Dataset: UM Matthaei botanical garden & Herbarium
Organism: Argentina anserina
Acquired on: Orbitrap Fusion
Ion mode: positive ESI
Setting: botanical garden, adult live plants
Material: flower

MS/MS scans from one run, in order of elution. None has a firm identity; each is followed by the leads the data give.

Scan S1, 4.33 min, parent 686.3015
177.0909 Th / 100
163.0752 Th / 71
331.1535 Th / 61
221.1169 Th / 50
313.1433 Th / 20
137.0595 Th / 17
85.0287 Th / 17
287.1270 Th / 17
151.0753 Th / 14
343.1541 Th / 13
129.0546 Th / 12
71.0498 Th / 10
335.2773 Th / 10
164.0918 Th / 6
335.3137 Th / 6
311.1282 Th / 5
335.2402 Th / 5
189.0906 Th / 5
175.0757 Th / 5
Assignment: [M+NH4]+ of C32H44O15; a weak lead is COc1cc(C2Oc3c(OC)cc(CCCOC4OC(CO)C(O)C(O)C4O)cc3C2COC2OC(C)C(O)C(O)C2O)ccc1O or something close to it. Likely class: 2-arylbenzofuran flavonoids. Confidence 0.53.
Assigned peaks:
343.1541 C20H23O5+
313.1433 C19H21O4+
311.1282 C19H19O4+
177.0909 C11H13O2+
175.0757 C11H11O2+
164.0918 C6H14NO4+
163.0752 C10H11O2+
151.0753 C9H11O2+
137.0595 C8H9O2+
129.0546 C6H9O3+
85.0287 C4H5O2+
71.0498 C4H7O+
Structure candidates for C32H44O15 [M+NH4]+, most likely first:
0.18 COc1cc(C2Oc3c(OC)cc(CCCO)cc3C2COC2OC(COC3OC(C)C(O)C(O)C3O)C(O)C(O)C2O)ccc1O
0.14 COc1cc(C2Oc3c(OC)cc(CCCOC4OC(CO)C(O)C(O)C4O)cc3C2COC2OC(C)C(O)C(O)C2O)ccc1O
0.06 COc1cc(C2Oc3c(OC)cc(CCCO)cc3C2COC2OC(CO)C(O)C(O)C2O)ccc1OC1OC(C)C(O)C(O)C1O (in silico)
0.62 none of these

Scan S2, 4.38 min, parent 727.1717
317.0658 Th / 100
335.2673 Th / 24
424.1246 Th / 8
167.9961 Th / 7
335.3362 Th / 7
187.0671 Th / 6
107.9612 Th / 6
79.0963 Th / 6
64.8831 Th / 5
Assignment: Tentative composition C31H35O20+. Likely class: Flavonoids. Confidence 0.59.
Assigned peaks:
317.0658 C16H13O7+

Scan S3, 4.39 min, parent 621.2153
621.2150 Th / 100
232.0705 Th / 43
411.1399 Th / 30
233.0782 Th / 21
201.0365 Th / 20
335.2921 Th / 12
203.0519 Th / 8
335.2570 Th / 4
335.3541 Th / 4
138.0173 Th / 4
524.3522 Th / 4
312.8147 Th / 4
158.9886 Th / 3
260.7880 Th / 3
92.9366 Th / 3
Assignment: Ion formula C28H38NaO14+; adduct and structure open. This scan alone may not settle the call.

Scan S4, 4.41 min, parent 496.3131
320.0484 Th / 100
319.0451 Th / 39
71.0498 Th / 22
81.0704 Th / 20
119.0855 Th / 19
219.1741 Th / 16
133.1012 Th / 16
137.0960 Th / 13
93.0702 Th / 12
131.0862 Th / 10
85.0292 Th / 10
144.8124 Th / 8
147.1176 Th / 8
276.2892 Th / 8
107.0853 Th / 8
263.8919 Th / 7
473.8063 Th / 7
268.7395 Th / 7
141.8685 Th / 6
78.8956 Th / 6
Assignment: Small ions: 147.1176 C11H15+, 133.1012 C10H13+, 131.0862 C10H11+, 119.0855 C9H11+, 107.0853 C8H11+, 93.0702 C7H9+, 85.0292 C4H5O2+, 81.0704 C6H9+, 71.0498 C4H7O+. No formula scored well. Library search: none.

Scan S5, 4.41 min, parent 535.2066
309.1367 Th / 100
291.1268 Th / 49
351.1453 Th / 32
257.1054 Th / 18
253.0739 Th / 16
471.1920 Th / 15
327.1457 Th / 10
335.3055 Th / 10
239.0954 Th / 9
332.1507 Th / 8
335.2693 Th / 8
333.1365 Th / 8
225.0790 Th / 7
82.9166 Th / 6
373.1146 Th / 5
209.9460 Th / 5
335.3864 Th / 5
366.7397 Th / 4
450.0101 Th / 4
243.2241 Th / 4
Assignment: Tentative composition C27H33O11+. The selected precursor is its M+2 isotope peak.

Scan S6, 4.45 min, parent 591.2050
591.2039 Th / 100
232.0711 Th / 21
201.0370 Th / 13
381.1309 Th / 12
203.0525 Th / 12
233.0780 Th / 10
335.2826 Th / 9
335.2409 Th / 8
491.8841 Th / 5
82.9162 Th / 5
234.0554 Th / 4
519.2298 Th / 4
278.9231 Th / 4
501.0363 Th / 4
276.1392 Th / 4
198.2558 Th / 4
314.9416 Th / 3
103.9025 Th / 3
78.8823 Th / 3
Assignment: Ion formula C27H36NaO13+; adduct and structure open. This scan alone may not settle the call.

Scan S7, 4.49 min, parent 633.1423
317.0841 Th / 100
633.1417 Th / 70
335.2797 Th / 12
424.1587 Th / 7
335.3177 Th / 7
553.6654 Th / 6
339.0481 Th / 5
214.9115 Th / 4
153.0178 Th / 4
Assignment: Likely COc1cc(O)c2c(=O)c(OC3OC(CO)C(O)C(O)C3OC3OCC(O)C(O)C3O)c(-c3ccc(O)c(O)c3)oc2c1 or a close isomer (C27H30O16, [M+Na]+). Confidence 0.72.
Assigned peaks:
633.1417 C27H30NaO16+ precursor
339.0481 C16H12NaO7+
317.0841 C11H18NaO9+
Structure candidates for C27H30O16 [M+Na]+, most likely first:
0.11 COc1cc(O)c2c(=O)c(OC3OC(CO)C(O)C(O)C3OC3OCC(O)(CO)C3O)c(-c3ccc(O)c(O)c3)oc2c1
0.09 COc1cc(O)c2c(=O)c(OC3OC(CO)C(O)C(O)C3OC3OCC(O)C(O)C3O)c(-c3ccc(O)c(O)c3)oc2c1
0.08 COc1cc(-c2oc3cc(O)cc(O)c3c(=O)c2OC2OC(CO)C(OC3OCC(O)C(O)C3O)C(O)C2O)ccc1O
0.06 COc1cc(O)c2c(=O)c(OC3OC(CO)C(O)C(OC4OCC(O)C(O)C4O)C3O)c(-c3ccc(O)c(O)c3)oc2c1
0.06 COc1cc(-c2oc3cc(O)cc(O)c3c(=O)c2OC2OC(COC3OCC(O)C(O)C3O)C(O)C(O)C2O)ccc1O
0.60 none of these

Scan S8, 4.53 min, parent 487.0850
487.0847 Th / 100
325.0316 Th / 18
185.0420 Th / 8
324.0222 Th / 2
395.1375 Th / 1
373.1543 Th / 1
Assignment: [M+Na]+ of C21H20O12; a weak lead is Hyperoside, O=c1c(OC2OC(CO)C(O)C(O)C2O)c(-c2ccc(O)c(O)c2)oc2cc(O)cc(O)c12 or something close to it. Likely class: Flavonoids. Confidence 0.64.
Assigned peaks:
487.0847 C21H20NaO12+ precursor
325.0316 C15H10NaO7+
185.0420 C6H10NaO5+
Structure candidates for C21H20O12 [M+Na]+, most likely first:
0.64 Hyperoside, O=c1c(OC2OC(CO)C(O)C(O)C2O)c(-c2ccc(O)c(O)c2)oc2cc(O)cc(O)c12
0.08 Isoquercitroside, O=c1c(OC2OC(C(O)CO)C(O)C2O)c(-c2ccc(O)c(O)c2)oc2cc(O)cc(O)c12
0.28 none of these

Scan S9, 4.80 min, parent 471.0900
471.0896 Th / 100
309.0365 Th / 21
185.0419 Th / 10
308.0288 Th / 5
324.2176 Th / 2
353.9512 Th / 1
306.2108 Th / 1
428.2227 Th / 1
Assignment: Ion formula C21H20NaO11+; adduct and structure open. This scan alone may not settle the call.

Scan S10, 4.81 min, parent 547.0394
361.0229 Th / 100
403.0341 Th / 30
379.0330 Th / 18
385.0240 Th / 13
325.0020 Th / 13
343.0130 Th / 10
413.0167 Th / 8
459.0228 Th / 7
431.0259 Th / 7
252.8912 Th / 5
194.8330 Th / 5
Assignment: Ranked ion formulas (unconfirmed): C20H19O16S+ (89% of fragment height). Assuming C20H19O16S+: fragments: 431.0259 C19H11O12+, 403.0341 C15H15O11S+, 385.0240 C15H13O10S+, 361.0229 C13H13O10S+, 343.0130 C13H11O9S+, 325.0020 C13H9O8S+. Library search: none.

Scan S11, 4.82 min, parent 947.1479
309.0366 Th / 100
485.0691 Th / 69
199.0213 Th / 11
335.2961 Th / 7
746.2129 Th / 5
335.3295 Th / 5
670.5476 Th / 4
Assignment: Ion formula C42H36NaO24+; adduct and structure open. This ion alone may not settle the call.

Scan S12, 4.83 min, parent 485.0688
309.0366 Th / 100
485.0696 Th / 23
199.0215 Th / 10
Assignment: [M+Na]+ of C21H18O12; a weak lead is Kaempferol 3-glucuronide, O=C(O)C1OC(Oc2c(-c3ccc(O)cc3)oc3cc(O)cc(O)c3c2=O)C(O)C(O)C1O or something close to it. Likely class: Flavonoids. Confidence 0.62.
Assigned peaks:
485.0696 C21H18NaO12+ precursor
309.0366 C15H10NaO6+
199.0215 C6H8NaO6+

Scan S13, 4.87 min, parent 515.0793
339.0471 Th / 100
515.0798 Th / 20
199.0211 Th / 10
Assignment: Likely COc1cc(-c2oc3cc(O)cc(O)c3c(=O)c2OC2OC(C(=O)O)C(O)C(O)C2O)ccc1O or a close isomer (C22H20O13, [M+Na]+). Confidence 0.75.
Assigned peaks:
515.0798 C22H20NaO13+ precursor
339.0471 C16H12NaO7+
199.0211 C6H8NaO6+
Structure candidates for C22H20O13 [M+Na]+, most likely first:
0.12 COc1cc(-c2oc3cc(O)cc(O)c3c(=O)c2OC2OC(C(=O)O)C(O)C(O)C2O)ccc1O
0.88 none of these

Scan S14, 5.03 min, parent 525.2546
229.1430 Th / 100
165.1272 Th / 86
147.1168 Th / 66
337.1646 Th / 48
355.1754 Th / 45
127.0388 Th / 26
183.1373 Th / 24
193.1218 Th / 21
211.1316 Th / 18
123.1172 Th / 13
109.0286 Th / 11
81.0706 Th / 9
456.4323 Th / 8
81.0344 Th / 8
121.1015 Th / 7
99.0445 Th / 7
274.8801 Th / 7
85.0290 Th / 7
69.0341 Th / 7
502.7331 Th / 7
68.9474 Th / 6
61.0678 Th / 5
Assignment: Likely formula C23H40O13 ([M+H]+, ion C23H41O13+).

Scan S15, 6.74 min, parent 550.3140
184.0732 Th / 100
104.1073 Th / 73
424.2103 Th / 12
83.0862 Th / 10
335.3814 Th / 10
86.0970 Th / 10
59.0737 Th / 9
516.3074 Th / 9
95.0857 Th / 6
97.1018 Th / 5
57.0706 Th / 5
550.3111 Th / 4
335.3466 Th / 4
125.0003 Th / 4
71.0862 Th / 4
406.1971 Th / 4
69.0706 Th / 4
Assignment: Tentatively the lipid LPC 18:3;O2 (C26H48NO9P, [M+H]+). Confidence 0.76.
Assigned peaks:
550.3111 C26H49NO9P+ precursor
424.2103 C18H35NO8P+
184.0732 C5H15NO4P+
125.0003 C2H6O4P+
104.1073 C5H14NO+
97.1018 C7H13+
95.0857 C7H11+
86.0970 C5H12N+
83.0862 C6H11+
71.0862 C5H11+
69.0706 C5H9+
57.0706 C4H9+

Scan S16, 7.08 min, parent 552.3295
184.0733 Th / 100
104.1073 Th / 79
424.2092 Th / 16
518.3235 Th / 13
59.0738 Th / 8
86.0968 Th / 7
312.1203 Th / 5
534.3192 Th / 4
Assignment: Tentatively the lipid LPC 18:2;O2 (C26H50NO9P, [M+H]+). Confidence 0.90.
Assigned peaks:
534.3192 C26H49NO8P+ loss of H2O
424.2092 C18H35NO8P+
312.1203 C11H23NO7P+
184.0733 C5H15NO4P+
104.1073 C5H14NO+
86.0968 C5H12N+

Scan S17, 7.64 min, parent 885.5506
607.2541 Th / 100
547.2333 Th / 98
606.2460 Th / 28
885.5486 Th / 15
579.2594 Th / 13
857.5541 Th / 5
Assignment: Tentative composition C55H73N4O6+. This ion alone may not settle the call.

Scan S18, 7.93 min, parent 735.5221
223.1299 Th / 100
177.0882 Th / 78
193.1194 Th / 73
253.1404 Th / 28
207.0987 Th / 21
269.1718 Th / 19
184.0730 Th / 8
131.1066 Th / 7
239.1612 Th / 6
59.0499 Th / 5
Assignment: Tentative composition C37H76NaO12+. This ion alone may not settle the call.

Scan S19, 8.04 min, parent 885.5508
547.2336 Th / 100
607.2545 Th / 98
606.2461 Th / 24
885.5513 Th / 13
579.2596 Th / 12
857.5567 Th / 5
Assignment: [M+H]+ of C55H72N4O6; a weak lead is Pheophytin-b, C=Cc1c(C)c2cc3nc(c4c5[nH]c(cc6nc(cc1[nH]2)C(C=O)=C6CC)c(C)c5C(=O)C4C(=O)OC)C(CCC(=O)OCC=C(C)CCCC(C)CCCC(C)CCCC(C)C)C3C or something close to it. Confidence 0.67.
Assigned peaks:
885.5513 C55H73N4O6+ precursor
857.5567 C54H73N4O5+ loss of CO
607.2545 C35H35N4O6+
579.2596 C34H35N4O5+
547.2336 C33H31N4O4+
Structure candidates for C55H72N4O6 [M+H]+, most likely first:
0.67 Pheophytin-b, C=Cc1c(C)c2cc3nc(c4c5[nH]c(cc6nc(cc1[nH]2)C(C=O)=C6CC)c(C)c5C(=O)C4C(=O)OC)C(CCC(=O)OCC=C(C)CCCC(C)CCCC(C)CCCC(C)C)C3C
0.33 none of these
